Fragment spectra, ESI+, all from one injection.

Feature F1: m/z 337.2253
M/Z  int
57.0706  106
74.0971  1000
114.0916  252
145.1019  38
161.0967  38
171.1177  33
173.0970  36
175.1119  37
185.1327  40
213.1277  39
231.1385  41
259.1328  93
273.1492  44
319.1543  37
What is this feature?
Low-mass fragments fit 114.0916 C6H12NO+, 74.0971 C4H12N+. No formula scored well. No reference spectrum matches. Observed at 6.3 min.

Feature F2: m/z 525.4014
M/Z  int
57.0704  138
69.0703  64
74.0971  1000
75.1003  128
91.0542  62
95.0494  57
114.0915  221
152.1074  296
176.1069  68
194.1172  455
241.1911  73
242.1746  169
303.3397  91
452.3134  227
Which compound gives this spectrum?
Low-mass fragments fit 152.1074 C9H14NO+, 114.0915 C6H12NO+, 95.0494 C6H7O+, 91.0542 C7H7+, 74.0971 C4H12N+, 69.0703 C5H9+, 57.0704 C4H9+. Candidate ion formulas, none certain: C28H53N4O5+ (68% of fragment height). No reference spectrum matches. Observed at 6.3 min.

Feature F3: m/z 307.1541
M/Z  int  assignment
114.0917  1000
133.1013  208  C10H13+
135.1170  208  C10H15+
145.1010  209  C11H13+
159.1170  270  C12H15+
187.1122  322  C13H15O+
201.0910  207  C13H13O2+
201.1264  270
206.1117  529
223.1394  268
229.1214  224
247.1329  207  C15H19O3+ (loss of C2H4O2)
289.1432  220
307.1541  352  C17H23O5+ precursor
Annotation?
Ion C17H23O5+, likely [M+H]+ of C17H22O5; structure open. Observed at 6.3 min.

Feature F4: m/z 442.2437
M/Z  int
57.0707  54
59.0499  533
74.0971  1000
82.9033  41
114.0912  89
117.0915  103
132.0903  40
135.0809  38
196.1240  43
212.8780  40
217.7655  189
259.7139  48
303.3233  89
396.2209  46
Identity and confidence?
Low-mass fragments fit 117.0915 C6H13O2+, 74.0971 C4H12N+. No formula scored well. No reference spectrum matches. Observed at 6.3 min.

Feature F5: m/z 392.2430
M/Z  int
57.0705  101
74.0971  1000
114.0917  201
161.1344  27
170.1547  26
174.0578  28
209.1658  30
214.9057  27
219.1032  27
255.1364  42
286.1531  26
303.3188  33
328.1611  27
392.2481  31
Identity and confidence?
Low-mass fragments fit 114.0917 C6H12NO+, 74.0971 C4H12N+, 57.0705 C4H9+. No formula scored well. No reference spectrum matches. Observed at 6.3 min.

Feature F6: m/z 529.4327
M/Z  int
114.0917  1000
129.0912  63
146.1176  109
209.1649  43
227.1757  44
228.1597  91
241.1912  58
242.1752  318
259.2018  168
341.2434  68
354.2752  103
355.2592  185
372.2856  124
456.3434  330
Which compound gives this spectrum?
Low-mass fragments fit 146.1176 C7H16NO2+, 129.0912 C7H13O2+, 114.0917 C6H12NO+. No formula scored well. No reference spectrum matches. Observed at 6.3 min.

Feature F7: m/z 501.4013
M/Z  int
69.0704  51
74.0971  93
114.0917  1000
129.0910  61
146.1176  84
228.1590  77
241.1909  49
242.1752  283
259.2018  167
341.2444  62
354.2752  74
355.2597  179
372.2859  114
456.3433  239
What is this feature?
Low-mass fragments fit 114.0917 C6H12NO+, 74.0971 C4H12N+, 69.0704 C5H9+. Candidate ion formulas, none certain: C26H53N4O5+ (65% of fragment height). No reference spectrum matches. Observed at 6.3 min.

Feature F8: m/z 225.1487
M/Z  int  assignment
85.0654  138  C5H9O+
95.0860  130  C7H11+
107.0858  192  C8H11+
109.1016  1000  C8H13+
119.0859  122  C9H11+
121.1020  199  C9H13+
147.1167  209  C11H15+ (loss of C2H6O3)
149.0963  232  C10H13O+ (loss of C3H8O2)
165.1277  119  C11H17O+ (loss of C2H4O2)
169.1008  167
183.1168  116
197.0965  112
197.1330  139
225.1495  159  C13H21O3+ precursor
Which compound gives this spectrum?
Ion C13H21O3+, likely [M+H]+ of C13H20O3; structure open. Observed at 6.3 min.

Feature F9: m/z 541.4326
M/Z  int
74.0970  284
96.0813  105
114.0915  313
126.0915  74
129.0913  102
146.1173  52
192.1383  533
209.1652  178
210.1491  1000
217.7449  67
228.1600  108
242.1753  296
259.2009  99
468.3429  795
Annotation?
Low-mass fragments fit 129.0913 C7H13O2+, 126.0915 C7H12NO+, 114.0915 C6H12NO+, 96.0813 C6H10N+, 74.0970 C4H12N+. No formula scored well. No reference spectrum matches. Observed at 6.3 min.

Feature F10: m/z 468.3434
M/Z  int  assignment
74.0970  630  C4H12N+
96.0812  160  C6H10N+
114.0916  365  C6H12NO+
126.0915  129  C7H12NO+
129.0910  95  C7H13O2+
146.1175  82  C7H16NO2+
192.1383  548  C12H18NO+
209.1649  198  C12H21N2O+
210.1489  1000  C12H20NO2+
228.1601  106  C12H22NO3+
242.1750  368  C13H24NO3+
259.2014  119
322.2482  63
468.3429  361  C25H46N3O5+ precursor
What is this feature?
Ion formula probably C25H46N3O5+. Observed at 6.3 min.

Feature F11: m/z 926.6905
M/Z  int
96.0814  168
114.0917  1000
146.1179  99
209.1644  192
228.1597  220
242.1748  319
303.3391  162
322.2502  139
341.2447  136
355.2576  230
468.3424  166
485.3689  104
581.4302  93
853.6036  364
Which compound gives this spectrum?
Low-mass fragments fit 146.1179 C7H16NO2+, 114.0917 C6H12NO+, 96.0814 C6H10N+. No formula scored well. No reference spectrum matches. Observed at 6.4 min.

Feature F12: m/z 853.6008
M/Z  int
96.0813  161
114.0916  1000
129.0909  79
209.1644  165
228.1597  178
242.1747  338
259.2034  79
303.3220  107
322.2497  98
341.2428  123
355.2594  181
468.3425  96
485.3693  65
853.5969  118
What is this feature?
Low-mass fragments fit 114.0916 C6H12NO+, 96.0813 C6H10N+. No formula scored well. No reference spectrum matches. Observed at 6.4 min.

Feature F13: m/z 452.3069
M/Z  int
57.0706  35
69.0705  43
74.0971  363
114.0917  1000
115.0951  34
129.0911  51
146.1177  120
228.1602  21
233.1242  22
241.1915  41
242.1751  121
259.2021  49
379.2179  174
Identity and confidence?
Low-mass fragments fit 146.1177 C7H16NO2+, 129.0911 C7H13O2+, 114.0917 C6H12NO+, 74.0971 C4H12N+. No formula scored well. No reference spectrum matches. Observed at 6.4 min.

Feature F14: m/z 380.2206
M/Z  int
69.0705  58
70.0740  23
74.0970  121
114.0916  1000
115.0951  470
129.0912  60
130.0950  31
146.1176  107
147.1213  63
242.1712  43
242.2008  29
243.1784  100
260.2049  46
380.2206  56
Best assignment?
Low-mass fragments fit 129.0912 C7H13O2+, 114.0916 C6H12NO+, 74.0970 C4H12N+, 69.0705 C5H9+. No formula scored well. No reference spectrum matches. Observed at 6.4 min.

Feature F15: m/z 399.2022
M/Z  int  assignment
74.0971  196  C4H12N+
96.0811  63  C6H10N+
114.0916  422  C6H12NO+
129.0914  49  C7H13O2+
133.1013  51  C10H13+
145.1018  51  C11H13+
146.1178  55  C7H16NO2+
157.1007  54
187.1122  53  C13H15O+
242.1749  283
325.1427  51
341.2433  477
363.2258  1000  C18H32N2NaO4+ (loss of HCl)
399.2020  626  C18H33ClN2NaO4+ precursor
What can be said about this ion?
Ion formula probably C18H33ClN2NaO4+. Observed at 6.4 min.

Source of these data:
Source given for the study: environmental samples
Mass spectrometer: Q Exactive HF
Preparation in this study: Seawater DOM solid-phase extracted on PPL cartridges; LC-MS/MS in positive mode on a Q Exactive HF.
Extract: PPL solid-phase extraction
Material: seawater dissolved organic matter
Setting: ocean cast 43
Method: LC-MS/MS positive mode, Q Exactive HF
Title: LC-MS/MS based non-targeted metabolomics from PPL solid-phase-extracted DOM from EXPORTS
